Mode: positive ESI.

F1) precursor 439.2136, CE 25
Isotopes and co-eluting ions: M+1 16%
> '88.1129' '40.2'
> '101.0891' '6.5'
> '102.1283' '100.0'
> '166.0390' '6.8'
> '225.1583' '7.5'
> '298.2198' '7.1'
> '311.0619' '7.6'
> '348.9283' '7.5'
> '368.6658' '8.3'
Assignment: Small ions: 102.1283 C6H16N+, 88.1129 C5H14N+. Formula: undetermined. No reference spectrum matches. Retention time: 0.0 min.

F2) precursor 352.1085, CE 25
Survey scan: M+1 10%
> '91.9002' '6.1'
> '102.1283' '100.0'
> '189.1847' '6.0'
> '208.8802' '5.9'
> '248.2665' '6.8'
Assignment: Small ions: 102.1283 C6H16N+. Tentative formulas, best first: C9H22NO13+, score 0.61. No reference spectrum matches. Retention time: 0.1 min.

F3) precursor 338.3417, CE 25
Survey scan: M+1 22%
> '81.0706' '9.8' <C6H9+>
> '83.0865' '11.1' <C6H11+>
> '88.1127' '100.0' <C5H14N+>
> '97.1017' '14.4' <C7H13+>
> '109.1016' '13.0' <C8H13+>
> '111.1171' '14.1' <C8H15+>
> '121.1017' '9.9' <C9H13+>
> '125.1329' '9.0' <C9H17+>
> '135.1172' '14.7' <C10H15+>
> '149.1336' '12.8' <C11H17+>
> '303.3074' '11.6'
> '321.3156' '17.5' <C22H41O+ loss of NH3>
> '338.3425' '37.4' <C22H44NO+ (precursor)>
Assignment: Likely the lipid FA 22:1 amide (C22H43NO, [M+H]+). Retention time: 0.1 min.

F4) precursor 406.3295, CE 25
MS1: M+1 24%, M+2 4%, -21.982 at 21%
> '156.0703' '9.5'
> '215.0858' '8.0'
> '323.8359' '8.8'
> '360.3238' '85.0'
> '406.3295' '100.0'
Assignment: Ion formula probably C23H45NNaO3+. Retention time: 0.1 min.

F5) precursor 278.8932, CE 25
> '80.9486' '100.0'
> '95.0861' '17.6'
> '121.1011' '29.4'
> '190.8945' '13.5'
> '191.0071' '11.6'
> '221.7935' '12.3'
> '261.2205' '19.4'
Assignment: Likely inorganic or metal-containing ion. This scan alone may not settle the call. The spectrum may be mixed. Retention time: 0.1 min.

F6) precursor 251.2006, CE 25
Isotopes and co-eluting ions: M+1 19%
> '81.0708' '18.2' <C6H9+>
> '93.0704' '15.0' <C7H9+>
> '95.0862' '19.0' <C7H11+>
> '97.0655' '18.3' <C6H9O+>
> '99.0812' '16.5' <C6H11O+>
> '107.0858' '15.4' <C8H11+>
> '110.0411' '10.1'
> '113.0970' '11.8' <C7H13O+>
> '119.0858' '10.4' <C9H11+>
> '121.1014' '20.5' <C9H13+>
> '127.1120' '13.1' <C8H15O+>
> '133.1013' '19.6' <C10H13+>
> '135.1170' '16.5' <C10H15+>
> '145.1015' '9.6'
> '161.1328' '11.5' <C12H17+ loss of C4H10O2>
> '215.1803' '35.4' <C16H23+ loss of 2 H2O>
> '222.9208' '11.0'
> '223.9783' '28.2'
> '233.1907' '25.6' <C16H25O+ loss of H2O>
> '241.9875' '76.6'
> '251.2009' '100.0' <C16H27O2+ (precursor)>
Assignment: The ion is C16H27O2+. Retention time: 0.1 min.

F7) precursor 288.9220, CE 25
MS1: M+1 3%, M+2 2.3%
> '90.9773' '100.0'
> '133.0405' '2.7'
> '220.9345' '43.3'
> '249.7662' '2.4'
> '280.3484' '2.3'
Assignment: Likely inorganic or metal-containing ion. Retention time: 0.0 min.

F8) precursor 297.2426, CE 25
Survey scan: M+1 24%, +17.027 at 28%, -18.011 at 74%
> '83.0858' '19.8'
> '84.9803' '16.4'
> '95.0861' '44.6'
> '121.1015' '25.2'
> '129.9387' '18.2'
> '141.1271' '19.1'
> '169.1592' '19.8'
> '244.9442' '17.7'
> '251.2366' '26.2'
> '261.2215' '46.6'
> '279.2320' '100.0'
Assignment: The ion is C18H33O3+. Retention time: 0.1 min.

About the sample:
Species: Homo sapiens
Instrument: Thermo Q Exactive Orbitrap
This injection: a blank or control run
Sample: strain: RCC4; method: positive ion mode; medium: DMEM with 10% fetal bovine serum; genotype: control shRNA (shNC); extract: methanol-chloroform lipid extraction; material: renal cancer cells
Data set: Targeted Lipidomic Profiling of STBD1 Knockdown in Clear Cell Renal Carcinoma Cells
